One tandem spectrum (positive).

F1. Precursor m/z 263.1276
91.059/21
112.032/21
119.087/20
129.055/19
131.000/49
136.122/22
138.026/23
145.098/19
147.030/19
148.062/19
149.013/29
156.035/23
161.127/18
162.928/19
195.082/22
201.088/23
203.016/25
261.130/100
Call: Tentative composition C15H19O4+. Much of the strong signal is not assigned to this ion. Retention 5.6 min.

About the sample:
Source given for the study: Scleractinia
Instrument: maXis
Preparation in this study: Scrapings from ARMS units extracted and analysed by LC-MS/MS on a Bruker maXis qTOF.
Method: maXis qTOF LC-MS
Setting: coral reef with pH gradient, Papua New Guinea
Material: ARMS unit scrapings
Dataset: Papua New Guinea pH gradient ARMS
Repository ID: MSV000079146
